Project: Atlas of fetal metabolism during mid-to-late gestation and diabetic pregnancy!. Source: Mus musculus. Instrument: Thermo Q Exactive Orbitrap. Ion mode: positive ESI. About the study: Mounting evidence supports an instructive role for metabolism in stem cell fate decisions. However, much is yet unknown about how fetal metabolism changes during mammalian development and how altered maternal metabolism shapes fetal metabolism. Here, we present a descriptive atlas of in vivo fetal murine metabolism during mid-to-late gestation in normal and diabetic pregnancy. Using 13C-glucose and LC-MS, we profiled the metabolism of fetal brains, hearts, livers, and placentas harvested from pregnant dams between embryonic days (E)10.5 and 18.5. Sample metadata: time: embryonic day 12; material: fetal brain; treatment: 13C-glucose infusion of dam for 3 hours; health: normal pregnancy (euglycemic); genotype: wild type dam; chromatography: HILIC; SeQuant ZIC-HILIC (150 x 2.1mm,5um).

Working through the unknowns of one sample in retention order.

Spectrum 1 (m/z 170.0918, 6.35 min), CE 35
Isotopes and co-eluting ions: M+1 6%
170.093; 36.7% C7H12N3O2+ (precursor)
124.087; 100.0% C6H10N3+ loss of CH2O2
109.076; 15.1% C6H9N2+ loss of CH3NO2
-> Likely 1-Methyl-L-histidine, Cn1cnc(CC(N)C(=O)O)c1 (C7H11N3O2, [M+H]+). Likely class: Carboxylic acids and derivatives. (p = 0.79).
Structure candidates for C7H11N3O2 [M+H]+, most likely first: 79% 1-Methyl-L-histidine, Cn1cnc(CC(N)C(=O)O)c1; 4% 3-methylhistidine, Cn1cncc1CC(N)C(=O)O; 17% something else

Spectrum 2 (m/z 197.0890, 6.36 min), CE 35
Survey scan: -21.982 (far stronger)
197.089; 49.5% C7H14N2NaO3+ (precursor)
180.062; 6.3% C7H11NNaO3+ loss of NH3
174.985; 4.6%
152.068; 100.0% C6H11NNaO2+ loss of CH3NO
111.914; 5.0%
107.990; 4.1%
104.101; 4.1%
71.978; 4.4%
-> Ion C7H14N2NaO3+, likely [M+Na]+ of C7H14N2O3; structure open. Likely class: Carboxylic acids and derivatives. A better scan would help confirm this. (p = 0.87).
Structure candidates for C7H14N2O3 [M+Na]+, most likely first: 16% N-epsilon-Formyl-L-lysine, NC(CCCCNC=O)C(=O)O; 84% something else

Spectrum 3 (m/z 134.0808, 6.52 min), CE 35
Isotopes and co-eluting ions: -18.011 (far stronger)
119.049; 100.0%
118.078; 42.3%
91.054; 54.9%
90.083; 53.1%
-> Tentative composition C5H12NO3+. Much of the strong signal is not assigned to this ion.
